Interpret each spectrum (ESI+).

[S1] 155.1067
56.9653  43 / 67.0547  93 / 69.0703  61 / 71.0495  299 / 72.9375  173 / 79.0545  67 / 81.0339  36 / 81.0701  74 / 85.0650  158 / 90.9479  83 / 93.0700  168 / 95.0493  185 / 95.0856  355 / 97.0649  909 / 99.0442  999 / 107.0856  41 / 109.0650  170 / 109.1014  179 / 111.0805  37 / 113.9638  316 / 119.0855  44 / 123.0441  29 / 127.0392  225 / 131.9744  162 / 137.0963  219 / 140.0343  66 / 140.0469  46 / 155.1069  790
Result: Likely formula C9H14O2 ([M+H]+, ion C9H15O2+). It comes off at 86 s.
Annotated peaks: 67.0547 C5H7+; 69.0703 C5H9+; 71.0495 C4H7O+; 79.0545 C6H7+; 81.0701 C6H9+; 85.0650 C5H9O+; 93.0700 C7H9+; 95.0493 C6H7O+; 95.0856 C7H11+; 97.0649 C6H9O+; 99.0442 C5H7O2+; 107.0856 C8H11+; 109.0650 C7H9O+; 109.1014 C8H13+; 119.0855 C9H11+; 137.0963 C9H13O+; 155.1069 C9H15O2+ precursor

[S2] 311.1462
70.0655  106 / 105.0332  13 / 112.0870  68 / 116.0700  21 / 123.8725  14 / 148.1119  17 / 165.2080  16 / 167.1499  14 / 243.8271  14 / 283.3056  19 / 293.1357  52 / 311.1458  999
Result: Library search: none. Candidate ion formulas, none certain: C12H19N6O4+, score 0.85. Top candidate: [M+H]+ of C12H18N6O4. If C12H19N6O4+: main product ions: 293.1357 C12H17N6O3+, 116.0700 C5H10NO2+, 112.0870 C5H10N3+, 105.0332 C7H5O+, 70.0655 C4H8N+. Precursor loses H2O to 293.1357. It comes off at 86 s.

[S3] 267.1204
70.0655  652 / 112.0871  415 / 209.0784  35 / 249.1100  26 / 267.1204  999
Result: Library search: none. Candidate ion formulas, none certain: C10H15N6O3+, score 0.71. Top candidate: [M+H]+ of C10H14N6O3. If C10H15N6O3+: main product ions: 209.0784 C7H9N6O2+, 112.0871 C5H10N3+, 70.0655 C4H8N+. It comes off at 87 s.

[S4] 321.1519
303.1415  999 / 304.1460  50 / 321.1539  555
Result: Best ion formula, uncertain: C12H26NaO8+. This scan alone may not settle the call. It comes off at 87 s.
Annotated peaks: 303.1415 C12H24NaO7+; 321.1539 C12H26NaO8+ precursor

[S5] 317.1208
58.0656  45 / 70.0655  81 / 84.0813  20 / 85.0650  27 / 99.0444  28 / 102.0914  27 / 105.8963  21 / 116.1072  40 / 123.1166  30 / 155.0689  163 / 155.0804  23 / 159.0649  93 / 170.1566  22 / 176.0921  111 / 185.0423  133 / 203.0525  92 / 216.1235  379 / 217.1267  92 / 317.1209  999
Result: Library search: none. No confident formula. Precursor loses C6H10O5 to 155.0689. Low-mass fragments fit 123.1166 C9H15+, 116.1072 C6H14NO+, 102.0914 C5H12NO+, 99.0444 C5H7O2+, 85.0650 C5H9O+, 84.0813 C5H10N+, 70.0655 C4H8N+, 58.0656 C3H8N+. Often a marker: 70.0655 (proline immonium); isomers are possible. It comes off at 87 s.

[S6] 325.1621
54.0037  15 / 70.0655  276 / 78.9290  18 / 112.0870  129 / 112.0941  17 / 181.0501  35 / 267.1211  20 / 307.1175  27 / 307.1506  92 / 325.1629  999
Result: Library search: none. Candidate ion formulas, none certain: C13H21N6O4+, score 0.77. Top candidate: [M+H]+ of C13H20N6O4. If C13H21N6O4+: main product ions: 307.1506 C13H19N6O3+, 267.1211 C10H15N6O3+, 181.0501 C9H9O4+, 112.0870 C5H10N3+, 70.0655 C4H8N+. It comes off at 88 s.

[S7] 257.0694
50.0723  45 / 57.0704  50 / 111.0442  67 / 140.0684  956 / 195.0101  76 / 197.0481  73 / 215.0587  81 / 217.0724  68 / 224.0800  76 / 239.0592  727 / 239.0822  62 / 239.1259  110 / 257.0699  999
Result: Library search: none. No confident formula. Precursor loses H2O to 239.0592. Low-mass fragments fit 111.0442 C6H7O2+, 57.0704 C4H9+. It comes off at 88 s.

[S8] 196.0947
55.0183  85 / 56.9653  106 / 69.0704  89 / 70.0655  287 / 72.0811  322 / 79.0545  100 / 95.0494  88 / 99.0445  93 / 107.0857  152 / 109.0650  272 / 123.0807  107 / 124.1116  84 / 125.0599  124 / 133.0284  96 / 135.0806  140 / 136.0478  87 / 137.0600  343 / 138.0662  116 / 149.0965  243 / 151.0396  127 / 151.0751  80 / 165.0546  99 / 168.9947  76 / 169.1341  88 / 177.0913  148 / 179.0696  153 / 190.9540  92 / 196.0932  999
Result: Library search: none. No confident formula. Precursor loses NH3 to 179.0696. Low-mass fragments fit 99.0445 C5H7O2+, 72.0811 C4H10N+, 70.0655 C4H8N+, 69.0704 C5H9+, 55.0183 C3H3O+. Often a marker: 70.0655 (proline immonium); isomers are possible. It comes off at 90 s.

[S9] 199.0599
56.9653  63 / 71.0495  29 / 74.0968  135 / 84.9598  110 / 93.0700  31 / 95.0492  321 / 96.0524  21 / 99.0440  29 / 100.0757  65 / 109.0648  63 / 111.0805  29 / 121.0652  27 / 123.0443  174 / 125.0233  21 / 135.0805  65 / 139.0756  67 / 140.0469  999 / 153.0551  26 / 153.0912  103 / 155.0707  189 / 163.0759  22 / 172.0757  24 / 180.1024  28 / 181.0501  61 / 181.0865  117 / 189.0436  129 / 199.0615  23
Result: Tentatively Syringic acid, COc1cc(C(=O)O)cc(OC)c1O or a related isomer (C9H10O5, [M+H]+). Likely class: Benzene and substituted derivatives. It comes off at 90 s.
Candidates for C9H10O5 [M+H]+, with the chance of each: Syringic acid, COc1cc(C(=O)O)cc(OC)c1O: 0.34; 3-Hydroxy-4,5-dimethoxybenzoic acid, COc1cc(C(=O)O)cc(O)c1OC: 0.19; something else: 0.47
Annotated peaks: 95.0492 C6H7O+; 109.0648 C7H9O+; 123.0443 C7H7O2+; 140.0469 C7H8O3+•; 155.0707 C8H11O3+; 181.0501 C9H9O4+; 199.0615 C9H11O5+ precursor

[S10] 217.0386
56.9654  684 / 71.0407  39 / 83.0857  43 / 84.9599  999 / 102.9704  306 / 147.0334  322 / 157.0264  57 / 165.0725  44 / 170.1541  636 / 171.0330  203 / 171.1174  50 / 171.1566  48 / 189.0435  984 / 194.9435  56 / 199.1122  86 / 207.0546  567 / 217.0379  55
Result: Probably not a sample metabolite as such: calcium adduct ion, CaC7H13O5+. It comes off at 90 s.

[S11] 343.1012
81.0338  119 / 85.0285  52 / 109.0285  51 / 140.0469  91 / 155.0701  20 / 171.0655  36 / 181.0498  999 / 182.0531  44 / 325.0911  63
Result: Tentatively COc1cc(C(=O)OCC2OC(O)C(O)C(O)C2O)cc(OC)c1O or a related isomer (C15H20O10, [M+H-H2O]+). Likely class: Tannins. It comes off at 92 s.
Candidates for C15H20O10 [M+H-H2O]+, with the chance of each: COc1cc(C(=O)OCC2OC(O)C(O)C(O)C2O)cc(OC)c1O: 0.36; Benzoic acid + 1O, 2MeO, O-Hex, COc1cc(C(=O)OC2OC(CO)C(O)C(O)C2O)cc(OC)c1O: 0.05; something else: 0.59
Annotated peaks: 81.0338 C5H5O+; 85.0285 C4H5O2+; 109.0285 C6H5O2+; 181.0498 C9H9O4+; 325.0911 C15H17O8+

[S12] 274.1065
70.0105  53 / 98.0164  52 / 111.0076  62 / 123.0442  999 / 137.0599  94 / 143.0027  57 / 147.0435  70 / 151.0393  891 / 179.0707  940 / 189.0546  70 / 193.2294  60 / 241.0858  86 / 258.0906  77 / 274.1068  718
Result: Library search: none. Candidate ion formulas, none certain: C15H16NO4+, score 0.58. Top candidate: [M+H]+ of C15H15NO4. If C15H16NO4+: fragments: 189.0546 C11H9O3+, 179.0707 C10H11O3+, 151.0393 C8H7O3+, 147.0435 C9H7O2+, 137.0599 C8H9O2+, 123.0442 C7H7O2+, 111.0076 C5H3O3+. It comes off at 92 s.

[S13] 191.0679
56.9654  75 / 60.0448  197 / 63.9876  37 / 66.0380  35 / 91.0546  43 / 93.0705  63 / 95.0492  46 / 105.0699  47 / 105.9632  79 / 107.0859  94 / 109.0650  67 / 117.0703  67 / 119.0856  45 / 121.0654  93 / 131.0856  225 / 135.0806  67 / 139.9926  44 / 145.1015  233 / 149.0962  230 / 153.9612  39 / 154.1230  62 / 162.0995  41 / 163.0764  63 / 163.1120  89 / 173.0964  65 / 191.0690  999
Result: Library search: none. No confident formula. Low-mass fragments fit 135.0806 C9H11O+, 121.0654 C8H9O+, 119.0856 C9H11+, 109.0650 C7H9O+, 107.0859 C8H11+, 105.0699 C8H9+, 95.0492 C6H7O+, 93.0705 C7H9+, 91.0546 C7H7+, 60.0448 C2H6NO+. Often a marker: 91.0546 (benzyl or tropylium); isomers are possible. It comes off at 93 s.

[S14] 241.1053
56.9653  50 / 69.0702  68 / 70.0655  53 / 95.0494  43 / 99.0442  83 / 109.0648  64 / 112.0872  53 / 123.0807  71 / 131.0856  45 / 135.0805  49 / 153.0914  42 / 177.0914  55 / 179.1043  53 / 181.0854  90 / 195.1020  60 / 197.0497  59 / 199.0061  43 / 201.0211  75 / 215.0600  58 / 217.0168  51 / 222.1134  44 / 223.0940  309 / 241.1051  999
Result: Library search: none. Candidate ion formulas, none certain: C8H13N6O3+, score 0.30. Precursor loses H2O to 223.0940, C2H4O2 to 181.0854. Low-mass fragments fit 135.0805 C9H11O+, 131.0856 C10H11+, 112.0872 C5H10N3+, 109.0648 C7H9O+, 99.0442 C5H7O2+, 70.0655 C4H8N+, 69.0702 C5H9+. Often a marker: 70.0655 (proline immonium); isomers are possible. It comes off at 93 s.

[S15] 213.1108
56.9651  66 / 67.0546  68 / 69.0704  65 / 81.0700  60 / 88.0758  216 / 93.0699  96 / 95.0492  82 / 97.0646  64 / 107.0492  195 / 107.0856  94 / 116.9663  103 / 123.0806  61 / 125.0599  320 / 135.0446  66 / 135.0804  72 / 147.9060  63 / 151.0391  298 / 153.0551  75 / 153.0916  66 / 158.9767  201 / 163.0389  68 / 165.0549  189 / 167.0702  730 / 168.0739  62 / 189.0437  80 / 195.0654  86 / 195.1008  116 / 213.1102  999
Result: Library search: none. No confident formula. Precursor loses H2O to 195.1008, C2H6O to 167.0702. Low-mass fragments fit 153.0916 C9H13O2+, 153.0551 C8H9O3+, 135.0804 C9H11O+, 125.0599 C7H9O2+, 123.0806 C8H11O+, 107.0856 C8H11+, 107.0492 C7H7O+, 97.0646 C6H9O+, 95.0492 C6H7O+, 93.0699 C7H9+, 88.0758 C4H10NO+, 81.0700 C6H9+, 69.0704 C5H9+, 67.0546 C5H7+. It comes off at 93 s.

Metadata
Mass spectrometer: Q Exactive
Sample: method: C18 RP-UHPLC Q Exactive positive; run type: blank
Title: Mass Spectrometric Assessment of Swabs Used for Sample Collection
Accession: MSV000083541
